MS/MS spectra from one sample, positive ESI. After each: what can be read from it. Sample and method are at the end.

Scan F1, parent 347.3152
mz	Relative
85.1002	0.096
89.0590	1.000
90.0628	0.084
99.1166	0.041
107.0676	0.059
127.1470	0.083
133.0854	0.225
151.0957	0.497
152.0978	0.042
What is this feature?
[M+H]+ of C20H42O4; probably 2-[2-(2-tetradecoxyethoxy)ethoxy]ethanol, CCCCCCCCCCCCCCOCCOCCOCCO or a near isomer. Likely class: Organooxygen compounds. RT 6.3 min.
Peak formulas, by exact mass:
- 85.1002 C6H13+
- 99.1166 C7H15+
- 127.1470 C9H19+
- 151.0957 C6H15O4+
Candidates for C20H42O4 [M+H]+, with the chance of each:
- 0.71 2-[2-(2-tetradecoxyethoxy)ethoxy]ethanol, CCCCCCCCCCCCCCOCCOCCOCCO
- 0.29 other

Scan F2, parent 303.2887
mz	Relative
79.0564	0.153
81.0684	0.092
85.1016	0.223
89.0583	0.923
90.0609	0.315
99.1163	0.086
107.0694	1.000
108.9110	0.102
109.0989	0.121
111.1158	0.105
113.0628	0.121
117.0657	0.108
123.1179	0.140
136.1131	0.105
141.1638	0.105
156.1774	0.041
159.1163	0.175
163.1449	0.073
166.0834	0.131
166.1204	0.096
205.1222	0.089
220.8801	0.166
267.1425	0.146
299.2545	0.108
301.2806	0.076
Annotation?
C18H39O3+; most likely C18H38O3 as [M+H]+. No structure assigned. RT 6.4 min.
Peak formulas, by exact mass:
- 81.0684 C6H9+
- 85.1016 C6H13+
- 99.1163 C7H15+
- 107.0694 C4H11O3+
- 111.1158 C8H15+
- 141.1638 C10H21+
Candidates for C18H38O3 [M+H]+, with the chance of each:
- 0.38 2-(2-tetradecoxyethoxy)ethanol, CCCCCCCCCCCCCCOCCOCCO
- 0.10 2-methoxy-3-tetradecoxypropan-1-ol, CCCCCCCCCCCCCCOCC(CO)OC
- 0.06 1-methoxy-3-tetradecoxypropan-2-ol, CCCCCCCCCCCCCCOCC(O)COC
- 0.46 other

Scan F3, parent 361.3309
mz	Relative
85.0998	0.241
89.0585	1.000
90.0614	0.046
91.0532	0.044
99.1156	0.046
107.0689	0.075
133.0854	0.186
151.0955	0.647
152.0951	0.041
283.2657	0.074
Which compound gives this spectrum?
Tentatively 2-[2-(2-pentadecoxyethoxy)ethoxy]ethanol, CCCCCCCCCCCCCCCOCCOCCOCCO or a related isomer (C21H44O4, [M+H]+). Likely class: Organooxygen compounds. RT 6.8 min.
Peak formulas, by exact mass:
- 85.0998 C6H13+
- 91.0532 C7H7+
- 99.1156 C7H15+
- 107.0689 C4H11O3+
- 151.0955 C6H15O4+
Candidates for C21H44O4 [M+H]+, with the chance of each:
- 0.64 2-[2-(2-pentadecoxyethoxy)ethoxy]ethanol, CCCCCCCCCCCCCCCOCCOCCOCCO
- 0.36 other

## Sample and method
Species: Homo sapiens
Mass spectrometer: maXis
Study design: Human fecal swab extracts from a citizen-science cohort were profiled by untargeted LC-MS/MS to explore the stool metabolome. Samples were chosen to contrast antibiotic use history and the number of different plants eaten per week. Swab and solvent blanks were run alongside the samples.
Material: feces (swab extract)
Extract: 90% ethanol
Data set: AMG 500 09202016
Tags: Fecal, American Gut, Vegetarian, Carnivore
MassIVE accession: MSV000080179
